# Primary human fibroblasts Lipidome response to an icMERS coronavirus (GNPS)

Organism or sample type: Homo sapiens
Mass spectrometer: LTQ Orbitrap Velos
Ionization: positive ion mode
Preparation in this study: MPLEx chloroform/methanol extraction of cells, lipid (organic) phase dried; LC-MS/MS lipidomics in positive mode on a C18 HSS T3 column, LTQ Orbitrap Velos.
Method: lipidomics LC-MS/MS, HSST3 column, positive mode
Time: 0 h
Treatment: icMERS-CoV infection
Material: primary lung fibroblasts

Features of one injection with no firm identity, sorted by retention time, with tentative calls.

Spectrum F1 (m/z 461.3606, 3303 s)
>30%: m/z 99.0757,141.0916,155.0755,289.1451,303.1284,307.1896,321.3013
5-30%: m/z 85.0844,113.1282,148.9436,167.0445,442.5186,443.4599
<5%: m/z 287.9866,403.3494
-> Ion formula C29H49O4+; adduct and structure open. This scan alone may not settle the call. Some main peaks are unassigned, so the spectrum may be mixed.

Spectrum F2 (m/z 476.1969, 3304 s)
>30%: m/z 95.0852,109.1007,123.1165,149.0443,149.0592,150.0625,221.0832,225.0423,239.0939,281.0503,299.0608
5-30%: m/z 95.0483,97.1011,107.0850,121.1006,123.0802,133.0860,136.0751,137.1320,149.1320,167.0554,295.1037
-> Fragments with one fitting formula: 149.1320 C11H17+, 137.1320 C10H17+, 133.0860 C6H13O3+, 123.1165 C9H15+, 121.1006 C9H13+, 109.1007 C8H13+, 107.0850 C8H11+, 97.1011 C7H13+, 95.0852 C7H11+. Possible markers: 133.0860 (polyethylene glycol unit).

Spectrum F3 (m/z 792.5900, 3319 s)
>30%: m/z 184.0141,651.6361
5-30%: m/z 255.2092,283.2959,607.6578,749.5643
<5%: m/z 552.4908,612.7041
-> Tentative composition C46H83NO7P+. This scan alone may not settle the call.

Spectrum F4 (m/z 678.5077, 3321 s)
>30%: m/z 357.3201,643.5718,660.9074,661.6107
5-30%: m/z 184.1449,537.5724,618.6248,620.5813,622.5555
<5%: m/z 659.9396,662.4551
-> Likely inorganic or metal-containing ion.

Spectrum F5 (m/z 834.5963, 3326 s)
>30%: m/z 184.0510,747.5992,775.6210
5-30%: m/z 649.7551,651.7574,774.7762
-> A weak lead: PC 40:6, C48H84NO8P, [M+H]+.

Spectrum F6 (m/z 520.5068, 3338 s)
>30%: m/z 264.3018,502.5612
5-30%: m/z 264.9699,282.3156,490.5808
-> Ion formula C34H66NO2+; adduct and structure open. This scan alone may not settle the call. Some main peaks are unassigned, so the spectrum may be mixed.

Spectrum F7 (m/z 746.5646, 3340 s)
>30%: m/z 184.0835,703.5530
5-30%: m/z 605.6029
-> Tentative composition C41H81NO8P+. Another ion of the same compound would help confirm this. Some main peaks are unassigned, so the spectrum may be mixed.

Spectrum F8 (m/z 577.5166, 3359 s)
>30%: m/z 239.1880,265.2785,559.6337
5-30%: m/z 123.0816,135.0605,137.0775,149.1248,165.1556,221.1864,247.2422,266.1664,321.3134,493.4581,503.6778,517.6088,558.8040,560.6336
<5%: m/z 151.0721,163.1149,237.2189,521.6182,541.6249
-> Tentative composition C37H69O4+.

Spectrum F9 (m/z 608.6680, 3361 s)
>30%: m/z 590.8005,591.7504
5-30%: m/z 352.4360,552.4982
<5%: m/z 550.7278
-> Tentative composition C41H86NO+.

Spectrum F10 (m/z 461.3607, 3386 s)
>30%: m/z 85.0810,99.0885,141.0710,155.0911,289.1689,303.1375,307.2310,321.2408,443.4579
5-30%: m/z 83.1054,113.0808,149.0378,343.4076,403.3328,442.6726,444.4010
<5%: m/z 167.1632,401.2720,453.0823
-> Ion formula C29H49O4+; adduct and structure open. This scan alone may not settle the call. Some main peaks are unassigned, so the spectrum may be mixed.

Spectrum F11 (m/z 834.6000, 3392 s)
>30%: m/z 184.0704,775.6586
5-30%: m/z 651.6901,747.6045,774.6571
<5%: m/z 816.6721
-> Tentative composition C48H85NO8P+.

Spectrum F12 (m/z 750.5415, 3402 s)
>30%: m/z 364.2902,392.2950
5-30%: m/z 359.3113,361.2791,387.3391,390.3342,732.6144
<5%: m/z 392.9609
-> Tentative composition C43H77NO7P+. Likely class: Glycerophospholipids.
Annotated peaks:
- m/z 392.2950 C27H38NO+
- m/z 390.3342 C25H44NO2+

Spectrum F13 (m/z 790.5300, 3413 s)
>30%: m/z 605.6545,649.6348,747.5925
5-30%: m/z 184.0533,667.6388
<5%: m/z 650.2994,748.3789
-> Tentative composition C43H78NNaO8P+. This scan alone may not settle the call. Some main peaks are unassigned, so the spectrum may be mixed.

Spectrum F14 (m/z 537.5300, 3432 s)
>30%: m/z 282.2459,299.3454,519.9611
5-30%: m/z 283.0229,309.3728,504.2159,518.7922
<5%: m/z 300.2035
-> Ion formula C34H69N2O2+; adduct and structure open. This scan alone may not settle the call. Some main peaks are unassigned, so the spectrum may be mixed.

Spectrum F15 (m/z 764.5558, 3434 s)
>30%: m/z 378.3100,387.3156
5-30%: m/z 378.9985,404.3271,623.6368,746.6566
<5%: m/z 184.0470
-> Tentative composition C44H79NO7P+. This scan alone may not settle the call.
Annotated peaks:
- m/z 404.3271 C22H47NO3P+
- m/z 378.3100 C20H45NO3P+
